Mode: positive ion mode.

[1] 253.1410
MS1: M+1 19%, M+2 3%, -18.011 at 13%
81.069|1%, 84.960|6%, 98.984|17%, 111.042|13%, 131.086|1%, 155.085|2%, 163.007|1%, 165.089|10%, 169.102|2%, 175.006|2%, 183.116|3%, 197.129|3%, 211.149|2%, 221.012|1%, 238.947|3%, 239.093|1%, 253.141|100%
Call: Small ions: 81.069 C6H9+. Retention 763 s. Energy setting: 32.

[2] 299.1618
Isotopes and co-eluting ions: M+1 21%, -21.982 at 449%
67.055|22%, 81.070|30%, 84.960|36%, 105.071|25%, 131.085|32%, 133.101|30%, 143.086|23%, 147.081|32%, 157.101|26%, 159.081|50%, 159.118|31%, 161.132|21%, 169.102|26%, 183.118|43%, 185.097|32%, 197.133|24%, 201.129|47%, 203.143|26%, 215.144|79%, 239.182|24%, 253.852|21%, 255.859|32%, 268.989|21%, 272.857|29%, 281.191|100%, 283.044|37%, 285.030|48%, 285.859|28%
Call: Ion formula probably C17H24NaO3+. This ion alone may not settle the call. Retention 758 s. Energy setting: 32.
Assigned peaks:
- m/z 81.070 C6H9+
- m/z 105.071 C8H9+
- m/z 131.085 C10H11+
- m/z 133.101 C10H13+
- m/z 143.086 C11H11+
- m/z 147.081 C10H11O+
- m/z 157.101 C12H13+
- m/z 159.081 C11H11O+
- m/z 159.118 C12H15+
- m/z 161.132 C12H17+
- m/z 169.102 C13H13+
- m/z 183.118 C14H15+
- m/z 185.097 C13H13O+
- m/z 197.133 C15H17+
- m/z 203.143 C14H19O+ (C3H5NaO2 lost)
- m/z 215.144 C15H19O+ (C2H5NaO2 lost)

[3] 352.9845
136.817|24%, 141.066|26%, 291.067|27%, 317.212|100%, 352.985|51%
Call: Likely inorganic or metal-containing ion. This scan alone may not settle the call. The spectrum may be mixed. Retention 762 s. Energy setting: 32.

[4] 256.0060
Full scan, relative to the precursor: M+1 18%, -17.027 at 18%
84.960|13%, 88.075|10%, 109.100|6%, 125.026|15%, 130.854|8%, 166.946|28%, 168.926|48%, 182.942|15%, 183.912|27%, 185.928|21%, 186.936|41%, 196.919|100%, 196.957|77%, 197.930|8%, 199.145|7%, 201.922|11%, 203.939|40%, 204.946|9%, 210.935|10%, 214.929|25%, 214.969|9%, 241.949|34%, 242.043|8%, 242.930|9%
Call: Likely inorganic or metal-containing ion. Retention 762 s. Energy setting: 32.

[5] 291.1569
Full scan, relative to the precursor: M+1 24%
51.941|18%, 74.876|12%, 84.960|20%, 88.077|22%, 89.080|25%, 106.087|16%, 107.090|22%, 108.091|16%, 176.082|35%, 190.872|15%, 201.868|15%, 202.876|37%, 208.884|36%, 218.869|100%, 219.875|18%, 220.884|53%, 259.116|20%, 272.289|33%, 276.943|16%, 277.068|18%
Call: Likely inorganic or metal-containing ion. This scan alone may not settle the call. Retention 762 s. Energy setting: 32.

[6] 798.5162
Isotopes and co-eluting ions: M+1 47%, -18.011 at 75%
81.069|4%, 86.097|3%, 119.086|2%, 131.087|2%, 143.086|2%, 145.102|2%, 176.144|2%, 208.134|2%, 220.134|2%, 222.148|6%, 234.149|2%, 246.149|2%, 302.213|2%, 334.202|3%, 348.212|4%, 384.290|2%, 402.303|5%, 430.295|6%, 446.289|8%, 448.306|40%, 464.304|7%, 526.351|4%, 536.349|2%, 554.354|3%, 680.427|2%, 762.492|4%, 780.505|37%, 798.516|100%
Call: Neutral losses: H2O to 780.505. Small ions: 145.102 C11H13+, 143.086 C11H11+, 86.097 C5H12N+, 81.069 C6H9+. Retention 766 s. Energy setting: 32.

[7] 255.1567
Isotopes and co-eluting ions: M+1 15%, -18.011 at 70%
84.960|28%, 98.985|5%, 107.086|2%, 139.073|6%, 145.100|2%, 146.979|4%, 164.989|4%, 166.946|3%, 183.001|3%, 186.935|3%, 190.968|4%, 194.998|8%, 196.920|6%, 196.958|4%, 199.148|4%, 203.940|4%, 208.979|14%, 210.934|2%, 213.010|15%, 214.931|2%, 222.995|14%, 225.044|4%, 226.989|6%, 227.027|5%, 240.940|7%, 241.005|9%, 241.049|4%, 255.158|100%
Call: Unassigned. Retention 763 s. Energy setting: 32.

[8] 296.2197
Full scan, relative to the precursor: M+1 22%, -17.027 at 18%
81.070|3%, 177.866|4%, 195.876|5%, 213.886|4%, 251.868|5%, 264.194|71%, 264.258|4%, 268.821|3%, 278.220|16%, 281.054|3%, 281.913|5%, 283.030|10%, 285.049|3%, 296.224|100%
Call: Likely inorganic or metal-containing ion. This scan alone may not settle the call. Retention 759 s. Energy setting: 32.

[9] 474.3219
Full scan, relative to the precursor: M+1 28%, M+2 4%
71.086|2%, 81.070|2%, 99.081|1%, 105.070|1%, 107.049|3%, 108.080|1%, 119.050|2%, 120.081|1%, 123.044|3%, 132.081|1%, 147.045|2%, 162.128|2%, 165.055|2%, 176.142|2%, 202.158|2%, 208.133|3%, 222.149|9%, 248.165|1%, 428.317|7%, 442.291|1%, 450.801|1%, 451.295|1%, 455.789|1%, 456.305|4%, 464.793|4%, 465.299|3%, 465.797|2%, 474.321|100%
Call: Ion formula probably C28H44NO5+. Retention 763 s. Energy setting: 32.
Assigned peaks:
- m/z 71.086 C5H11+
- m/z 81.070 C6H9+
- m/z 99.081 C6H11O+
- m/z 105.070 C8H9+
- m/z 107.049 C7H7O+
- m/z 108.080 C7H10N+
- m/z 119.050 C8H7O+
- m/z 120.081 C8H10N+
- m/z 123.044 C7H7O2+
- m/z 132.081 C9H10N+
- m/z 147.045 C9H7O2+
- m/z 162.128 C11H16N+
- m/z 165.055 C9H9O3+
- m/z 208.133 C12H18NO2+
- m/z 222.149 C13H20NO2+
- m/z 248.165 C15H22NO2+
- m/z 428.317 C27H42NO3+ (CH2O2 lost)
- m/z 474.321 C28H44NO5+ (precursor)

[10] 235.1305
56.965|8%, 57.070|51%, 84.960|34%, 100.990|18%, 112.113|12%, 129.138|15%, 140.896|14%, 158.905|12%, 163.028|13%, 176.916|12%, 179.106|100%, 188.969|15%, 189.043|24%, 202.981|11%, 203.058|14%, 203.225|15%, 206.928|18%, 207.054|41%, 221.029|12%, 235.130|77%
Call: Small ions: 129.138 C7H17N2+, 112.113 C7H14N+, 57.070 C4H9+. The spectrum may be mixed. Retention 757 s. Energy setting: 32.

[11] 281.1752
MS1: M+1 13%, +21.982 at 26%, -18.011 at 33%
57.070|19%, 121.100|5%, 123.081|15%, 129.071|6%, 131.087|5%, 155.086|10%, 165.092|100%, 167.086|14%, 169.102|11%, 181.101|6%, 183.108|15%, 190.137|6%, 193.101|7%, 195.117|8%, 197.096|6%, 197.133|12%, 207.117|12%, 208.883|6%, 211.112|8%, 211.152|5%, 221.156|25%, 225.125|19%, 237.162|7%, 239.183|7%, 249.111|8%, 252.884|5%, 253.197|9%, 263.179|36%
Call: Ion formula probably C16H25O4+. Retention 764 s. Energy setting: 32.
Assigned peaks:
- m/z 57.070 C4H9+
- m/z 121.100 C9H13+
- m/z 123.081 C8H11O+
- m/z 129.071 C10H9+
- m/z 131.087 C10H11+
- m/z 165.092 C10H13O2+
- m/z 167.086 C13H11+
- m/z 169.102 C13H13+
- m/z 181.101 C14H13+
- m/z 193.101 C15H13+ (CH12O4 lost)
- m/z 195.117 C15H15+ (CH10O4 lost)
- m/z 197.096 C14H13O+ (C2H12O3 lost)
- m/z 197.133 C15H17+ (CH8O4 lost)
- m/z 211.112 C15H15O+ (CH10O3 lost)

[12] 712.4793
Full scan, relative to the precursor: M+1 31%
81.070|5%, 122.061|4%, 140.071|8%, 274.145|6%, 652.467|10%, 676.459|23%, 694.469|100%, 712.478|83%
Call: Neutral losses: H2O to 694.469, 2 H2O to 676.459. Small ions: 140.071 C7H10NO2+. Retention 759 s. Energy setting: 32.

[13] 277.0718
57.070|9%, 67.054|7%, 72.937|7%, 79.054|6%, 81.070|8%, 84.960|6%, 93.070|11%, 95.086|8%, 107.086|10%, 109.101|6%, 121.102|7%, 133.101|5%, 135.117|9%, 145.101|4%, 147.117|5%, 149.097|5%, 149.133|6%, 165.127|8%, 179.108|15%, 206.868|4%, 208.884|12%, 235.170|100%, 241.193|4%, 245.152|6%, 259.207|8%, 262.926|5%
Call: Likely inorganic or metal-containing ion. This scan alone may not settle the call. The spectrum may be mixed. Retention 760 s. Energy setting: 32.

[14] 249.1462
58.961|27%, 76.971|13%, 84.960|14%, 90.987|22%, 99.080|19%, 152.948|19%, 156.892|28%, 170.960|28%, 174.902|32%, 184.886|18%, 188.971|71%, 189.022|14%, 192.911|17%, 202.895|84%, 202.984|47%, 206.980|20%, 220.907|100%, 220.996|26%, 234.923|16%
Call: Ion formula C13H22NaO3+; adduct and structure open. This ion alone may not settle the call. The spectrum may be mixed. Retention 762 s. Energy setting: 32.

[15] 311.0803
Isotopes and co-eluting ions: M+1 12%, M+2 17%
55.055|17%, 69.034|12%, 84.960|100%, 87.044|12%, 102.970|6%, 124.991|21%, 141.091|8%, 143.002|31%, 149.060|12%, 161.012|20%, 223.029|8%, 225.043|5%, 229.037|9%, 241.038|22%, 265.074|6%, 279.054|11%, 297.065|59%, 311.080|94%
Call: Neutral losses: CH4O to 279.054. Small ions: 141.091 C8H13O2+, 87.044 C4H7O2+, 69.034 C4H5O+, 55.055 C4H7+. Retention 764 s. Energy setting: 32.

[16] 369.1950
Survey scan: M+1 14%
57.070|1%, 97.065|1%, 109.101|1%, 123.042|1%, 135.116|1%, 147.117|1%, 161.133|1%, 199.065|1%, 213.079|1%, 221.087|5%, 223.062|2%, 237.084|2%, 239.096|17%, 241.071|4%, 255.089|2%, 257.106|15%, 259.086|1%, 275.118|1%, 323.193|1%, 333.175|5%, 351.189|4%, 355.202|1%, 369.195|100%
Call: Neutral losses: 2 H2O to 333.175. Small ions: 161.133 C12H17+, 97.065 C6H9O+, 57.070 C4H9+. Retention 760 s. Energy setting: 32.

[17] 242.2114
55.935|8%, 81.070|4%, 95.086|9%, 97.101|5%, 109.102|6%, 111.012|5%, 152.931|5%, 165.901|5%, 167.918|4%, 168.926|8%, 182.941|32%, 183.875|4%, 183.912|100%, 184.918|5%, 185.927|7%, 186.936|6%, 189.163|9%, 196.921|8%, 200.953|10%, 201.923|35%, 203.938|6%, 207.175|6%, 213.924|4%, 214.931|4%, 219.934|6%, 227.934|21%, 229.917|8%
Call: Ion formula C14H28NO2+; adduct and structure open. This ion alone may not settle the call. Much of the strong signal is not assigned to this ion. The spectrum may be mixed. Retention 761 s. Energy setting: 32.

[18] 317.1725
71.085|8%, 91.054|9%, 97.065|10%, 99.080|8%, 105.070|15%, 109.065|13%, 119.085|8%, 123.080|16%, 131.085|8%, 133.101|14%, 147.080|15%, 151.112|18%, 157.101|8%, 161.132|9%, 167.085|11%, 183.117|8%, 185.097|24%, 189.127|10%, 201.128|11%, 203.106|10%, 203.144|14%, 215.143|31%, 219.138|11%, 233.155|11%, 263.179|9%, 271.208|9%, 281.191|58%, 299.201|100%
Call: Ion formula probably C17H26NaO4+. This scan alone may not settle the call. The spectrum may be mixed. Retention 765 s. Energy setting: 32.

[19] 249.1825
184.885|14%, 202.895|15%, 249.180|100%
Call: Likely inorganic or metal-containing ion. This scan alone may not settle the call. The spectrum may be mixed. Retention 764 s. Energy setting: 32.

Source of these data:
Species: Homo sapiens
Instrument: Thermo Q Exactive HF-X Orbitrap
Clinical group: low semen quality
Birth outcome: Not-live birth
Material: seminal plasma
Sample: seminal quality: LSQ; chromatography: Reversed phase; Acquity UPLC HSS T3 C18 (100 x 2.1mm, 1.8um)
Study: Sperm Environmental Epigenetics and Development Study (SEEDS)
